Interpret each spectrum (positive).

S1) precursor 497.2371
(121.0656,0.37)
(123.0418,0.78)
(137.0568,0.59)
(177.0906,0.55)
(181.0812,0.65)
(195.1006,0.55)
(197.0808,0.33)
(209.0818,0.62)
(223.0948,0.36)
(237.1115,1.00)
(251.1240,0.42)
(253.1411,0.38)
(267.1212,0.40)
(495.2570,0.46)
Fragments: 267.1212 C12H20NaO5+, 253.1411 C12H22NaO4+, 237.1115 C13H17O4+, 209.0818 C11H13O4+, 177.0906 C11H13O2+, 137.0568 C6H10NaO2+. Best ion formula, uncertain: C23H38NaO10+. RT 11.5 min.

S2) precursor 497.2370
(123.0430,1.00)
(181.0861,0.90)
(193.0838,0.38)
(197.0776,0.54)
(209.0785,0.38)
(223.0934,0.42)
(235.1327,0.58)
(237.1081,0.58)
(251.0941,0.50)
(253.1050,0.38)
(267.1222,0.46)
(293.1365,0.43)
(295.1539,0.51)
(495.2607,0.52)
Ion C23H38NaO10+, likely [M+Na]+ of C23H38O10; structure open. A better scan would help confirm this. RT 11.6 min.

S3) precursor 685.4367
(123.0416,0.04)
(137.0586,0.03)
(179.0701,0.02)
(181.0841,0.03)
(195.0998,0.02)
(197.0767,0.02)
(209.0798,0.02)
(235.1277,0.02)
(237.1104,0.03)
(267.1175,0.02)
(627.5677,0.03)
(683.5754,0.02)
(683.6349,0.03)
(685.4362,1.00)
Ion formula C42H63NaO4P+; adduct and structure open. This ion alone may not settle the call. RT 11.6 min.

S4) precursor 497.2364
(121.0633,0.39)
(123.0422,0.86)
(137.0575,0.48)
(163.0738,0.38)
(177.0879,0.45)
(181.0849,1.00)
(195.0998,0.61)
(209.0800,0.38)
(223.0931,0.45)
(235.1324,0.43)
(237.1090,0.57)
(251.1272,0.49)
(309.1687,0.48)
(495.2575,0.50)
Ion C23H38NaO10+, likely [M+Na]+ of C23H38O10; structure open. A better scan would help confirm this. RT 11.6 min.

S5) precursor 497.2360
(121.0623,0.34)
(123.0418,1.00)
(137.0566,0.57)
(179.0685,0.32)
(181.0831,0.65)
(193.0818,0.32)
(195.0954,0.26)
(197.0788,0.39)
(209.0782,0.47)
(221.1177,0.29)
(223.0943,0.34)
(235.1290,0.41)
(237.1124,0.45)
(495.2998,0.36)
Peaks explained: 209.0782 C9H14NaO4+, 181.0831 C8H14NaO3+, 137.0566 C6H10NaO2+. Best ion formula, uncertain: C23H38NaO10+. RT 11.8 min.

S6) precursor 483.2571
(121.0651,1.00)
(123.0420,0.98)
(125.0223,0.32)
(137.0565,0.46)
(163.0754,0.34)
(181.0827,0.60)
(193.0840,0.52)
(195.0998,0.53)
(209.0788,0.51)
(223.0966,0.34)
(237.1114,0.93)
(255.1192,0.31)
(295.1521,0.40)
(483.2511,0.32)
Low-mass fragments fit 121.0651 C8H9O+. No confident formula. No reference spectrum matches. RT 11.9 min.

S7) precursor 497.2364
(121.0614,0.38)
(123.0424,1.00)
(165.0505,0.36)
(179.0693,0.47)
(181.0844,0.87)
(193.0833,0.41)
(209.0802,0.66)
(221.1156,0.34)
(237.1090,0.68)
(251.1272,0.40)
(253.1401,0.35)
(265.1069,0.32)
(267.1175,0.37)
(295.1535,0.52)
Ion C23H38NaO10+, likely [M+Na]+ of C23H38O10; structure open. A better scan would help confirm this. RT 11.9 min.

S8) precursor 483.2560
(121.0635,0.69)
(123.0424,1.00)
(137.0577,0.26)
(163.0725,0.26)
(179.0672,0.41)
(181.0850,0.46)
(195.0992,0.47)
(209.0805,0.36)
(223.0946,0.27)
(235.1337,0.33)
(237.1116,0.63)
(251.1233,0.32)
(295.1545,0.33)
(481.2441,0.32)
No confident formula. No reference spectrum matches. RT 11.9 min.

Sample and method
Acquired on: maXis
Study design: Crude synthetic mixtures of N-acyl amides, made with fatty acids of different chain lengths and unsaturation, were analysed by LC-MS/MS. The spectra serve as reference standards for reverse metabolomics searches of public datasets. There is no biological comparison.
Run type: standard
Material: synthetic N-acyl amide mixture from C24:1 fatty acid
Method: LC-MS/MS positive mode, maXis Q-ToF
Title: Synthetic mixtures of acyl amides
